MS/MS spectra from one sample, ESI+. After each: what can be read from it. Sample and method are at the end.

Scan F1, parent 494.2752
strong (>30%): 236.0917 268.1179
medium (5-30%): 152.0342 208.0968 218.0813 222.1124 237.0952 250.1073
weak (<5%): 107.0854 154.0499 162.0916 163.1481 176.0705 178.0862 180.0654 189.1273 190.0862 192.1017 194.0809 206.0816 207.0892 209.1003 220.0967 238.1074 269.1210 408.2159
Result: Ion formula probably C26H40NO8+. (p = 0.59). RT = 268 s.
Peak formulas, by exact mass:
  268.1179: C13H18NO5+
  250.1073: C13H16NO4+
  236.0917: C12H14NO4+
  222.1124: C12H16NO3+
  218.0813: C12H12NO3+
  208.0968: C11H14NO3+
  192.1017: C11H14NO2+
  152.0342: C7H6NO3+

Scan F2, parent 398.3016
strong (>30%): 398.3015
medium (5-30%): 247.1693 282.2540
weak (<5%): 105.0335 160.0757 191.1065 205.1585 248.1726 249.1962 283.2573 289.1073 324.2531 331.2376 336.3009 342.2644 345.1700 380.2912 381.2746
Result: Ion formula probably C21H40N3O4+. (p = 0.65). RT = 265 s.
Peak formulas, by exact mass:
  398.3015: precursor
  342.2644: C19H36NO4+ (C2H4N2 lost)
  324.2531: C19H34NO3+ (C2H6N2O lost)
  282.2540: C16H32N3O+ (C5H8O3 lost)
  205.1585: C14H21O+ (C7H19N3O3 lost)
  191.1065: C12H15O2+

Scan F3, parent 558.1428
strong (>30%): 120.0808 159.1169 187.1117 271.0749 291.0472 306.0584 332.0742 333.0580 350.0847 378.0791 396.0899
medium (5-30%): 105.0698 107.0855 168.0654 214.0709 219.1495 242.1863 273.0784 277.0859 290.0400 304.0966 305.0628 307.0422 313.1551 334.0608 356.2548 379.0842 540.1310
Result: Neutral losses: H2O to 540.1310, C6H10O5 to 396.0899, C6H12O6 to 378.0791. By mass alone: 159.1169 C12H15+, 120.0808 C8H10N+, 107.0855 C8H11+, 105.0698 C8H9+. Possible markers: 120.0808 (phenylalanine immonium). Formula: undetermined. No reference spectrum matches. RT = 264 s

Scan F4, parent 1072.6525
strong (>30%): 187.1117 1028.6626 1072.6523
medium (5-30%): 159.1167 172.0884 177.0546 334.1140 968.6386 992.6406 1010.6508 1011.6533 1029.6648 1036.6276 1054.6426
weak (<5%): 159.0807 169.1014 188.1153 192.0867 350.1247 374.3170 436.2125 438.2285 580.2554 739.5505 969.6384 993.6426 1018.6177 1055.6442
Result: Neutral losses: H2O to 1054.6426, CO2 to 1028.6626. By mass alone: 159.1167 C12H15+. Formula: undetermined. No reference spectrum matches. RT = 267 s

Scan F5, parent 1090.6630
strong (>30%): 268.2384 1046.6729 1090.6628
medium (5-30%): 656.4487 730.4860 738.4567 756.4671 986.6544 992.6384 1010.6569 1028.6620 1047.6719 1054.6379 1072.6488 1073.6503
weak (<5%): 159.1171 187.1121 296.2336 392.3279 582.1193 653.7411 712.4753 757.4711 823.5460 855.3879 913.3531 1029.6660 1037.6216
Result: Neutral losses: H2O to 1072.6488, 2 H2O to 1054.6379, CO2 to 1046.6729. By mass alone: 159.1171 C12H15+. Formula: undetermined. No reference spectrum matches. RT = 268 s

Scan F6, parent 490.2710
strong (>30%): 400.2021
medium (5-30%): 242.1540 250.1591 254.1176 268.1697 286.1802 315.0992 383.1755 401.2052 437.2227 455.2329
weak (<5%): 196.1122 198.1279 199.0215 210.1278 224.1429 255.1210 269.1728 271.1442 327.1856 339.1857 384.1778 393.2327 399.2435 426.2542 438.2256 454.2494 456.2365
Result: Ion formula probably C29H36N3O4+. (p = 0.82). RT = 266 s.
Peak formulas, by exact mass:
  455.2329: C29H31N2O3+ (H2O + NH3 lost)
  437.2227: C29H29N2O2+ (2 H2O + NH3 lost)
  400.2021: C25H26N3O2+ (C4H10O2 lost)
  286.1802: C18H24NO2+
  268.1697: C18H22NO+
  254.1176: C16H16NO2+
  250.1591: C18H20N+
  242.1540: C16H20NO+

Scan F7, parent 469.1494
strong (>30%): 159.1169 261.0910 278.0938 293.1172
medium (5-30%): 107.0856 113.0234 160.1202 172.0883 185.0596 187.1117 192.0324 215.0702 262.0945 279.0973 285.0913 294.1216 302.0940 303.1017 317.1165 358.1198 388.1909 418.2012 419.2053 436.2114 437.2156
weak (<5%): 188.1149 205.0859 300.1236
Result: Likely Echoside B, COc1c(-c2ccccc2)cc(OC2OC(C(=O)O)C(O)C(O)C2O)c(-c2ccccc2)c1O or a close isomer (C25H24O9, [M+H]+). (p = 0.82). RT = 264 s.
Candidates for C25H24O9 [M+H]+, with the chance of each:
  Echoside B, COc1c(-c2ccccc2)cc(OC2OC(C(=O)O)C(O)C(O)C2O)c(-c2ccccc2)c1O (37%)
  none of these (63%)
Peak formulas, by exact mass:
  358.1198: C23H18O4+•
  317.1165: C21H17O3+ (C4H8O6 lost)
  303.1017: C20H15O3+ (C5H10O6 lost)
  293.1172: C19H17O3+ (C6H8O6 lost)
  285.0913: C20H13O2+ (C5H12O7 lost)
  278.0938: C18H14O3+•
  261.0910: C18H13O2+
  215.0702: C13H11O3+
  205.0859: C12H13O3+
  187.1117: C13H15O+
  185.0596: C12H9O2+
  172.0883: C12H12O+•
  159.1169: C12H15+
  113.0234: C5H5O3+
  107.0856: C8H11+

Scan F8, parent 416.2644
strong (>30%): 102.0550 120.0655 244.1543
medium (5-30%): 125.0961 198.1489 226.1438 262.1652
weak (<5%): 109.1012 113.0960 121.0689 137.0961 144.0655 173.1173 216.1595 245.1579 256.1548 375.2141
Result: Formula candidates: C21H38NO7+ (91% of fragment height). Under C21H38NO7+: fragment formulas: 262.1652 C12H24NO5+, 244.1543 C12H22NO4+, 226.1438 C12H20NO3+, 198.1489 C11H20NO2+, 125.0961 C8H13O+, 113.0960 C7H13O+. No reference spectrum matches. RT = 268 s

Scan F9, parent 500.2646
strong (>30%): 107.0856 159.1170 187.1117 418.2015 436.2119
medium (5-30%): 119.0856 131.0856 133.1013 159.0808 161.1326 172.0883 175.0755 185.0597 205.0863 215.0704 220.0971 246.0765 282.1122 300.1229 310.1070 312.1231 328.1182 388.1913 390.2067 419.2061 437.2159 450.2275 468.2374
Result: Neutral losses: CH4O to 468.2374. Formula candidates: C28H38NO7+ (96% of fragment height). If right, neutral C28H34O7, [M+NH4]+. Under C28H38NO7+: main product ions: 468.2374 C27H34NO6+, 450.2275 C27H32NO5+, 436.2119 C26H30NO5+, 418.2015 C26H28NO4+, 390.2067 C25H28NO3+, 388.1913 C25H26NO3+, 328.1182 C18H18NO5+, 312.1231 C18H18NO4+, 310.1070 C18H16NO4+, 300.1229 C17H18NO4+, 282.1122 C17H16NO3+, 246.0765 C13H12NO4+, 220.0971 C12H14NO3+, 215.0704 C13H11O3+, 205.0863 C12H13O3+, 187.1117 C13H15O+, 185.0597 C12H9O2+, 175.0755 C11H11O2+, 161.1326 C12H17+, 159.1170 C12H15+, 159.0808 C11H11O+, 133.1013 C10H13+, 131.0856 C10H11+, 119.0856 C9H11+, 107.0856 C8H11+. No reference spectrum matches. RT = 266 s

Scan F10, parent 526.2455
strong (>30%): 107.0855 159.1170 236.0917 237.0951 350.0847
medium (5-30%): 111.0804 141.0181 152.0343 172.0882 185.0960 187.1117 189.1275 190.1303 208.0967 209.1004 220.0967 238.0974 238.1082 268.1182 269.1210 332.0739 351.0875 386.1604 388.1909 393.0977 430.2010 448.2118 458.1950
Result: By mass alone: 159.1170 C12H15+, 107.0855 C8H11+. Formula: undetermined. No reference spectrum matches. RT = 263 s

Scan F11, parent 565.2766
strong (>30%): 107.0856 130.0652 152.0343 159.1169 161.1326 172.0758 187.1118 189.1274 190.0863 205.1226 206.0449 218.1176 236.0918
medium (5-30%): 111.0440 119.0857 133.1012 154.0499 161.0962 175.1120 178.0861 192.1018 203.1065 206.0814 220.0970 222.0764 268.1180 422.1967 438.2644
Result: C28H41N2O10+; most likely C28H40N2O10 as [M+H]+. No structure assigned. (p = 0.87). RT = 264 s.
Peak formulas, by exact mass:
  438.2644: C27H36NO4+ (CH5NO6 lost)
  422.1967: C25H28NO5+ (C3H13NO5 lost)
  268.1180: C13H18NO5+
  236.0918: C12H14NO4+
  222.0764: C11H12NO4+
  220.0970: C12H14NO3+
  218.1176: C13H16NO2+
  206.0814: C11H12NO3+
  206.0449: C10H8NO4+
  205.1226: C13H17O2+
  203.1065: C13H15O2+
  192.1018: C11H14NO2+
  190.0863: C11H12NO2+
  189.1274: C13H17O+
  187.1118: C13H15O+
  178.0861: C10H12NO2+
  175.1120: C12H15O+
  172.0758: C11H10NO+
  161.1326: C12H17+
  161.0962: C11H13O+
  159.1169: C12H15+
  154.0499: C7H8NO3+
  152.0343: C7H6NO3+
  133.1012: C10H13+
  130.0652: C9H8N+
  119.0857: C9H11+
  111.0440: C6H7O2+
  107.0856: C8H11+

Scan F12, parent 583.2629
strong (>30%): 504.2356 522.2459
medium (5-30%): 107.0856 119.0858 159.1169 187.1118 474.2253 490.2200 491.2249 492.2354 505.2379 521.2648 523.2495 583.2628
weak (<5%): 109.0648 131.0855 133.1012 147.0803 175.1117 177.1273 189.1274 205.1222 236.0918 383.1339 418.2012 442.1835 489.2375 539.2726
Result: C29H40N2NaO9+; most likely C29H40N2O9 as [M+Na]+. No structure assigned. (p = 0.93). RT = 266 s.
Candidates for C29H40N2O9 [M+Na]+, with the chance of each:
  Geldanamycin, COC1=C2CC(C)CC(OC)C(O)C(C)C=C(C)C(OC(N)=O)C(OC)C=CC=C(C)C(=O)NC(=CC1=O)C2=O (30%)
  Herbimycin C, COC1C=CC=C(C)C(=O)NC2=CC(=O)C=C(C2=O)C(OC)C(C)CC(OC)C(O)C(C)C=C(C)C1OC(N)=O (10%)
  COC1=C2CC(C)CC(OC)C(O)C(C)C=C(C)C(OC(N)=O)C(OC)C=CC=C(C)C(=O)NC1=CC(=O)C2=O (6%)
  17-hydroxymethyl-17-demethoxygeldanamycin, COC1C=CC=C(C)C(=O)NC2=CC(=O)C(CO)=C(CC(C)CC(OC)C(O)C(C)C=C(C)C1OC(N)=O)C2=O (6%)
  none of these (48%)
Peak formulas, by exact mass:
  583.2628: precursor
  522.2459: C28H37NNaO7+ (CH3NO2 lost)
  521.2648: C28H38N2NaO6+ (CH2O3 lost)
  504.2356: C28H35NNaO6+ (CH5NO3 lost)
  474.2253: C27H33NNaO5+ (C2H7NO4 lost)
  236.0918: C12H14NO4+
  187.1118: C13H15O+
  159.1169: C12H15+
  119.0858: C9H11+
  107.0856: C8H11+

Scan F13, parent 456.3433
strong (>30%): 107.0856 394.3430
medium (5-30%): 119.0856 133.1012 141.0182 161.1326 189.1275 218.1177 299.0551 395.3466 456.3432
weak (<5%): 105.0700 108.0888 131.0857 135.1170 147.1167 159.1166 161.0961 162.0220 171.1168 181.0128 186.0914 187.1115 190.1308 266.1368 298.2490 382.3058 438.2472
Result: By mass alone: 161.1326 C12H17+, 133.1012 C10H13+, 119.0856 C9H11+, 107.0856 C8H11+. Formula candidates: C24H46N3O5+ (83% of fragment height). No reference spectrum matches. RT = 264 s

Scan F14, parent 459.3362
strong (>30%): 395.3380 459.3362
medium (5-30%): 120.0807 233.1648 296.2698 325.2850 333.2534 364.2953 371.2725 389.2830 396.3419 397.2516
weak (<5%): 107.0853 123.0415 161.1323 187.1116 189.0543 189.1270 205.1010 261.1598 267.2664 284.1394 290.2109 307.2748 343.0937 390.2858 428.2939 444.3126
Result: By mass alone: 120.0807 C8H10N+. Formula candidates: C23H47N4O3S+ (90% of fragment height). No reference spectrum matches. RT = 264 s

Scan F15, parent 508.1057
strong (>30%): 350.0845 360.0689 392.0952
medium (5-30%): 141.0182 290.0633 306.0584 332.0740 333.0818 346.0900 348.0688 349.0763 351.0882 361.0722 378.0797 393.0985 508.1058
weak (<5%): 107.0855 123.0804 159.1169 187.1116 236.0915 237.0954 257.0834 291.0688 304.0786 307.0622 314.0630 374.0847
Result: Neutral losses: C6H8O6 to 332.0740. Formula candidates: C26H22NO8S+ (100% of fragment height). Under C26H22NO8S+: fragments: 392.0952 C22H18NO4S+, 378.0797 C21H16NO4S+, 374.0847 C22H16NO3S+, 360.0689 C21H14NO3S+, 350.0845 C20H16NO3S+, 348.0688 C20H14NO3S+, 346.0900 C21H16NO2S+, 332.0740 C20H14NO2S+, 306.0584 C18H12NO2S+, 290.0633 C18H12NOS+, 141.0182 C6H5O4+. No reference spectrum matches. RT = 263 s

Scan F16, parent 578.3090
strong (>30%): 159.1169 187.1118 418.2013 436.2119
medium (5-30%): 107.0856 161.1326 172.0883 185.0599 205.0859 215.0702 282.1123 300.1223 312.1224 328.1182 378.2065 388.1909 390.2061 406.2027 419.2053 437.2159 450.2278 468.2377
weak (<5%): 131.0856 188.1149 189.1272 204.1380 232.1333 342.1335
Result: Likely Geldanamycin, COc1c(O)cc2c(O)c1C=C(C)CC(OC)C(O)C(C)C=C(C)C(OC(N)=O)C(OC)C=CC=C(C)C(=O)N2 or a close isomer (C29H40N2O9, [M+NH4]+). This ion alone may not settle the call. (p = 0.79). RT = 267 s.
Peak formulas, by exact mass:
  468.2377: C27H34NO6+ (C2H10N2O3 lost)
  450.2278: C27H32NO5+ (C2H12N2O4 lost)
  436.2119: C26H30NO5+ (C3H14N2O4 lost)
  418.2013: C26H28NO4+ (C3H16N2O5 lost)
  328.1182: C18H18NO5+
  312.1224: C18H18NO4+
  300.1223: C17H18NO4+
  282.1123: C17H16NO3+
  215.0702: C13H11O3+
  205.0859: C12H13O3+
  204.1380: C13H18NO+
  189.1272: C13H17O+
  187.1118: C13H15O+
  185.0599: C12H9O2+
  161.1326: C12H17+
  159.1169: C12H15+
  131.0856: C10H11+
  107.0856: C8H11+

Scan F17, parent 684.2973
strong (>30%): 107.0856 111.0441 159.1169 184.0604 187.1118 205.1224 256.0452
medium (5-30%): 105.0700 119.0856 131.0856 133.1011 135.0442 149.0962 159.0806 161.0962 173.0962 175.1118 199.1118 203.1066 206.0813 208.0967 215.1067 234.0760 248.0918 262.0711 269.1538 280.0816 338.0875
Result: By mass alone: 159.1169 C12H15+, 149.0962 C10H13O+, 133.1011 C10H13+, 131.0856 C10H11+, 119.0856 C9H11+, 111.0441 C6H7O2+, 107.0856 C8H11+, 105.0700 C8H9+. Formula candidates: C43H42NO7+ (100% of fragment height); C31H46N3O14+ (100% of fragment height). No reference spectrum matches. RT = 263 s

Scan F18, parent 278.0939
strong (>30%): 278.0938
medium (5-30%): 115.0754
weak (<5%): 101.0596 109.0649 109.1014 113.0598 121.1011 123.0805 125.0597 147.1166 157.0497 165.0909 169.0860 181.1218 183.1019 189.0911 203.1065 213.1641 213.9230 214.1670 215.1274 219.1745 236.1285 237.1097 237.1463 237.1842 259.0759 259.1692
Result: By mass alone: 147.1166 C11H15+, 125.0597 C7H9O2+, 123.0805 C8H11O+, 121.1011 C9H13+, 113.0598 C6H9O2+, 109.1014 C8H13+, 109.0649 C7H9O+. Formula candidates: C14H17NO3P+ (63% of fragment height); C15H17ClNO2+ (59% of fragment height). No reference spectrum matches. RT = 263 s

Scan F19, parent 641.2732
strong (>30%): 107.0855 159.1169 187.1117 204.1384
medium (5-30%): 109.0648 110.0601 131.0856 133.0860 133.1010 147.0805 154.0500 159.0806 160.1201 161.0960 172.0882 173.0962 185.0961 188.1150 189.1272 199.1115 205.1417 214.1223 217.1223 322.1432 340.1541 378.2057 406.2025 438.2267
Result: By mass alone: 159.1169 C12H15+, 154.0500 C7H8NO3+, 133.1010 C10H13+, 133.0860 C6H13O3+, 131.0856 C10H11+, 110.0601 C6H8NO+, 107.0855 C8H11+. Formula: undetermined. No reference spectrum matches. RT = 269 s

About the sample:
Species: Streptomyces sp.
Instrument: Q Exactive
Study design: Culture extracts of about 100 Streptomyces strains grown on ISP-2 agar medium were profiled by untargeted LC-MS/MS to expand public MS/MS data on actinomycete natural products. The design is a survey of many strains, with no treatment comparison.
Medium: ISP-2 agar
Material: culture extract
Extract: methanol
Time: 14 days
Method: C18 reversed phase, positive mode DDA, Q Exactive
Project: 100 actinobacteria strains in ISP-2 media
